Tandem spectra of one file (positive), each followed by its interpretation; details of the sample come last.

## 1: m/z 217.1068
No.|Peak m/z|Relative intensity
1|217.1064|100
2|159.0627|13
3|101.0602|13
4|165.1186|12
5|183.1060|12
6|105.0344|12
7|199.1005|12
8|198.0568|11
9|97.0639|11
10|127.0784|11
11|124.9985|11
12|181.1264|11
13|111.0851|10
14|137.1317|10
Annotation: Best ion formula, uncertain: C10H17O5+. This ion alone may not settle the call. RT 48 s.

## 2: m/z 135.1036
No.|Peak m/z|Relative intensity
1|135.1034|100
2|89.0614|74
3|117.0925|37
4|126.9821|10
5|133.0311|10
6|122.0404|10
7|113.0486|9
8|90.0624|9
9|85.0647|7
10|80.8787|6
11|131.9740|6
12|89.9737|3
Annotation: Mass differences fit H2O to 117.0925, C2H6O to 89.0614. No confident formula. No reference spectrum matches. RT 49 s.

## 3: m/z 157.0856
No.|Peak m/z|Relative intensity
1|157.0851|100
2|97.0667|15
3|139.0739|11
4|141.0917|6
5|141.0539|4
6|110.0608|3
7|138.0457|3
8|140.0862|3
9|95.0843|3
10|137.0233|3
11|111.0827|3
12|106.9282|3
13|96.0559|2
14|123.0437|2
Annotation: Best ion formula, uncertain: C8H13O3+. RT 52 s.

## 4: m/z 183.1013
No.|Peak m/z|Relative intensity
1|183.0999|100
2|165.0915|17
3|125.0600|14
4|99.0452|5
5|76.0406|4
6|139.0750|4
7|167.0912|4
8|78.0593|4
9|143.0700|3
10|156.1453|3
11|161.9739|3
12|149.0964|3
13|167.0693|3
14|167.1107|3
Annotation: Best ion formula, uncertain: C10H15O3+. RT 52 s.

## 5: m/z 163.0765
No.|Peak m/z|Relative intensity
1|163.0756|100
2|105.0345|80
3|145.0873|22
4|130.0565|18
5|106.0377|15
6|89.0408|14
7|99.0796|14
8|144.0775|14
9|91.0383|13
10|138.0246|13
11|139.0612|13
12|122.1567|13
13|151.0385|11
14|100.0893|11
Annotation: Best ion formula, uncertain: C10H11O2+. This scan alone may not settle the call. RT 52 s.

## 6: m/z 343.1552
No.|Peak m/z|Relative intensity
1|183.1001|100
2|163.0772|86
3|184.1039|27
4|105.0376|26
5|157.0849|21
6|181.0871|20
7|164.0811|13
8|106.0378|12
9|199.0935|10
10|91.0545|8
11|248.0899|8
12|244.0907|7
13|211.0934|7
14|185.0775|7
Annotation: Best ion formula, uncertain: C20H23O5+. Much of the strong signal is not assigned to this ion. RT 53 s.

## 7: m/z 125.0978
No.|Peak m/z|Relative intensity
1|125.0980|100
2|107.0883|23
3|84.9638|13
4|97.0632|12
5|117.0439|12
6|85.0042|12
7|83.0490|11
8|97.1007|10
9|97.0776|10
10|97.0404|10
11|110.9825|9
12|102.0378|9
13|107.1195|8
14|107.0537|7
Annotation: Fragments with one fitting formula: 83.0490 C5H7O+. No confident formula. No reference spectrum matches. RT 54 s.

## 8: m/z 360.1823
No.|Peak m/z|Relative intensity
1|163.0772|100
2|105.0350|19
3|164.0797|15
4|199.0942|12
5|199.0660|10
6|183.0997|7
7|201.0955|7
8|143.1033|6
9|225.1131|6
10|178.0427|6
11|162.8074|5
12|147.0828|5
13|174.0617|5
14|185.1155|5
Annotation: Ion formula C20H26NO5+; adduct and structure open. This scan alone may not settle the call. Much of the strong signal is not assigned to this ion. RT 58 s.

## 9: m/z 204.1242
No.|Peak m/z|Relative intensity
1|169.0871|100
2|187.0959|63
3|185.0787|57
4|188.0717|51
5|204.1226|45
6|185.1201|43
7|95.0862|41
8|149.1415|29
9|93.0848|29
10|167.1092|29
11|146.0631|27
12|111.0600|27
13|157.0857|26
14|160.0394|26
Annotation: Best ion formula, uncertain: C9H18NO4+. This scan alone may not settle the call. Much of the strong signal is not assigned to this ion. RT 58 s.

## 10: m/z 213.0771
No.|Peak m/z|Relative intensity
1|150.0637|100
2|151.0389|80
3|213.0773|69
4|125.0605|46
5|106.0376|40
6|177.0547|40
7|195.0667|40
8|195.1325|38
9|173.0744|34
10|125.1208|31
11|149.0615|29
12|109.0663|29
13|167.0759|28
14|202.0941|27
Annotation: Mass differences fit H2O to 195.0667, 2 H2O to 177.0547. No confident formula. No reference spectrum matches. RT 59 s.

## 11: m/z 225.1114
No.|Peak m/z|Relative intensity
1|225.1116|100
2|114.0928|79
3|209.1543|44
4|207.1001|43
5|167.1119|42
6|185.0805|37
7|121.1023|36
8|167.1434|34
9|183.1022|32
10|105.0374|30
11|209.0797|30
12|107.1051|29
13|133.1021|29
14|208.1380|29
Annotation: Mass differences fit H2O to 207.1001. No confident formula. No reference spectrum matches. RT 59 s.

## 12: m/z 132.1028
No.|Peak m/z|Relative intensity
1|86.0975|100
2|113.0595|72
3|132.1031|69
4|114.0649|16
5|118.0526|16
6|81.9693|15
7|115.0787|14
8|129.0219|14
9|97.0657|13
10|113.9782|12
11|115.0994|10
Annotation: Mass differences fit H2O + NH3 to 97.0657, CH2O2 to 86.0975. No confident formula. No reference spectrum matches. RT 59 s.

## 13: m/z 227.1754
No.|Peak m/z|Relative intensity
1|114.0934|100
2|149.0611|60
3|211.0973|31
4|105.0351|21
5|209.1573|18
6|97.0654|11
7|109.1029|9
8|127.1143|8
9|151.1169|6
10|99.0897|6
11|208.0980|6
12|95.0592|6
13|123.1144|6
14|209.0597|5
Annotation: Best ion formula, uncertain: C12H23N2O2+. This spectrum alone may not be enough to confirm it. Much of the strong signal is not assigned to this ion. RT 60 s.

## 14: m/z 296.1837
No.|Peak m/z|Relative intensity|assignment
1|183.1006|100|C10H15O3+
2|114.0944|19|
3|184.1035|15|
4|181.0840|12|
5|105.0313|7|C5H6NaO+
6|193.1222|7|C12H17O2+
7|127.0404|7|
8|136.1096|6|C7H15NNa+
9|114.1142|6|
10|181.0516|6|
11|165.0906|6|
12|257.0939|6|
13|276.1438|6|
14|216.0760|6|
Annotation: Best ion formula, uncertain: C14H27NNaO4+. This scan alone may not settle the call. RT 61 s.

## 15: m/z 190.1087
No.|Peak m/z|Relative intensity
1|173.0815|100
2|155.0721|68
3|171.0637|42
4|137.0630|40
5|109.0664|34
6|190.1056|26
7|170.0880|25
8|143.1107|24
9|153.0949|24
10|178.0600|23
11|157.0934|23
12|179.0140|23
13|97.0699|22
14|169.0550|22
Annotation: Best ion formula, uncertain: C8H16NO4+. This scan alone may not settle the call. Much of the strong signal is not assigned to this ion. RT 62 s.

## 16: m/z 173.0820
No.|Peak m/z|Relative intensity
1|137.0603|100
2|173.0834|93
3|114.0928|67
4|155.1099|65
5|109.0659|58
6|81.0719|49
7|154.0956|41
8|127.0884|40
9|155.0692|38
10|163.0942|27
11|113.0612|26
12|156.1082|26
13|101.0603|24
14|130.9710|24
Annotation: Mass differences fit 2 H2O to 137.0603, C2H4O2 to 113.0612, CH2O2 + H2O to 109.0659. Fragments with one fitting formula: 101.0603 C5H9O2+. No confident formula. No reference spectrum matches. RT 64 s.

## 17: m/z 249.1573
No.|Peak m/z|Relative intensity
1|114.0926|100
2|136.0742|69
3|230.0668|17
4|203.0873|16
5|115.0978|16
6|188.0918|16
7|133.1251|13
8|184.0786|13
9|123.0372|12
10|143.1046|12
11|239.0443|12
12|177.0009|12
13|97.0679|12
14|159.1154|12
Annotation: Fragments with one fitting formula: 159.1154 C12H15+. No confident formula. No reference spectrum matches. RT 65 s.

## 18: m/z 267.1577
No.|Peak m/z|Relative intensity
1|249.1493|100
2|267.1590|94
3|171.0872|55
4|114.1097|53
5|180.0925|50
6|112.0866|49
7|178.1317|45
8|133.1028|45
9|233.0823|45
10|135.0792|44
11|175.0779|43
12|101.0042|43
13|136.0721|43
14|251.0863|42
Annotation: Best ion formula, uncertain: C15H23O4+. This scan alone may not settle the call. Much of the strong signal is not assigned to this ion. RT 66 s.

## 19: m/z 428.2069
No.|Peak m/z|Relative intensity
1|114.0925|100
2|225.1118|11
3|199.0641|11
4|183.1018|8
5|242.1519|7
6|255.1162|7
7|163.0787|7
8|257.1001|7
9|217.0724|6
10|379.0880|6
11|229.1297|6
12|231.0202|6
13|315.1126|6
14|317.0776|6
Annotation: Best ion formula, uncertain: C24H30NO6+. This scan alone may not settle the call. RT 66 s.

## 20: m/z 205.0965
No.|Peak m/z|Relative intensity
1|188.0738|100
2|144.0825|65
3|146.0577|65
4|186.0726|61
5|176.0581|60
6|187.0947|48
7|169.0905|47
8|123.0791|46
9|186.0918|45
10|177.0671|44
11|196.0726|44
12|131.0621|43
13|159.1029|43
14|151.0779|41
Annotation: Ion formula C11H13N2O2+; adduct and structure open. This scan alone may not settle the call. Much of the strong signal is not assigned to this ion. RT 68 s.

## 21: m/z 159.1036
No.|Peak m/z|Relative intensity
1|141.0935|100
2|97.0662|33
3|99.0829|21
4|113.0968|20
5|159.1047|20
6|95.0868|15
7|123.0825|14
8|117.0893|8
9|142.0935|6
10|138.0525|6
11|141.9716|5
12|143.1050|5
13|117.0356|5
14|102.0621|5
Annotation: Mass differences fit 2 H2O to 123.0825, CH2O2 to 113.0968, C2H4O2 to 99.0829, CH2O2 + H2O to 95.0868. No confident formula. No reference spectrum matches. RT 68 s.

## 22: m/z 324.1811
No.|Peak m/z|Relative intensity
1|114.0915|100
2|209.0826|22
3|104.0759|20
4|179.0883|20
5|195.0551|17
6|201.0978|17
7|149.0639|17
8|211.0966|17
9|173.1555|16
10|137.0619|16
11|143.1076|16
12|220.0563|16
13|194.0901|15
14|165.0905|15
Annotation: Likely formula C17H25NO5 ([M+H]+, ion C17H26NO5+). Much of the strong signal is not assigned to this ion. RT 71 s.

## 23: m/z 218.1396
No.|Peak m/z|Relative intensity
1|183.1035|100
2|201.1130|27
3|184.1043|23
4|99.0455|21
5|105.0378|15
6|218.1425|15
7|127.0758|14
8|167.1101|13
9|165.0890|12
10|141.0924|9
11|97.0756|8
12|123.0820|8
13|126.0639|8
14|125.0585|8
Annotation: Ion formula C10H20NO4+; adduct and structure open. RT 79 s.

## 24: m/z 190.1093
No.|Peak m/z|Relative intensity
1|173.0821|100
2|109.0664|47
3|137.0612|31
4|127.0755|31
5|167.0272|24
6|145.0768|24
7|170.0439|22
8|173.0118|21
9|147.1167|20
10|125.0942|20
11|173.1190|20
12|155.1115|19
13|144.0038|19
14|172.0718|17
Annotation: Mass differences fit NH3 to 173.0821. Fragments with one fitting formula: 127.0755 C7H11O2+. No confident formula. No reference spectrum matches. RT 84 s.

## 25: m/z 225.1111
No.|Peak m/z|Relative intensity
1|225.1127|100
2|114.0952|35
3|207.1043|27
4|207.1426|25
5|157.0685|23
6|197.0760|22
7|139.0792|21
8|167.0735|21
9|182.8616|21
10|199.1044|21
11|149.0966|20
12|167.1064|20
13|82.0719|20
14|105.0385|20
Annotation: Best ion formula, uncertain: C12H17O4+. This scan alone may not settle the call. Much of the strong signal is not assigned to this ion. RT 85 s.

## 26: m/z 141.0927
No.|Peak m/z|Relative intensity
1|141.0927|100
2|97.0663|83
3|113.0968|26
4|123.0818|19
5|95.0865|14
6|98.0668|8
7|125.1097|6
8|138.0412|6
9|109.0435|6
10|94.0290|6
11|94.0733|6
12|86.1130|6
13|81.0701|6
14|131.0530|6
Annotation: Mass differences fit H2O to 123.0818, CO to 113.0968, CH2O2 to 95.0865. Fragments with one fitting formula: 81.0701 C6H9+. No confident formula. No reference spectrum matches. RT 86 s.

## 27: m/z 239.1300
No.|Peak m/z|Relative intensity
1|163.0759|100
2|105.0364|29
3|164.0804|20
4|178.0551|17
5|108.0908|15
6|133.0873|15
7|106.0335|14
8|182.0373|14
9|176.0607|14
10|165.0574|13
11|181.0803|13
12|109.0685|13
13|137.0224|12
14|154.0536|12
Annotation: No confident formula. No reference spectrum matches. RT 86 s.

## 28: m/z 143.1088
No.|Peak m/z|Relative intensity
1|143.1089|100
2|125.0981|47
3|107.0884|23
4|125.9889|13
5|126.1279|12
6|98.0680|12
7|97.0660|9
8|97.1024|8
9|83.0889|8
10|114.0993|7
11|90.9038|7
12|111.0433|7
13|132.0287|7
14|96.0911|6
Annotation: Mass differences fit H2O to 125.0981, CH2O2 to 97.1024, C2H6O to 97.0660. No confident formula. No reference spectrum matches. RT 87 s.

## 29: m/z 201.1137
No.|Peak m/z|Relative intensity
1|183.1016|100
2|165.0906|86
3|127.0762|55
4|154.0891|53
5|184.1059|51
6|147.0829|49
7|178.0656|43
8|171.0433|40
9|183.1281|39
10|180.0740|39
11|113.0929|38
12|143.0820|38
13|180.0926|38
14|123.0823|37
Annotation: Best ion formula, uncertain: C10H17O4+. This ion alone may not settle the call. Much of the strong signal is not assigned to this ion. RT 88 s.

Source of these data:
Organism or sample type: Homo sapiens
Mass spectrometer: maXis
Preparation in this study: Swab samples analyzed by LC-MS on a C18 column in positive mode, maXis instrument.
This injection: method: C18 column, positive mode, maXis; material: skin swab, chest
Study: Surferbiome London
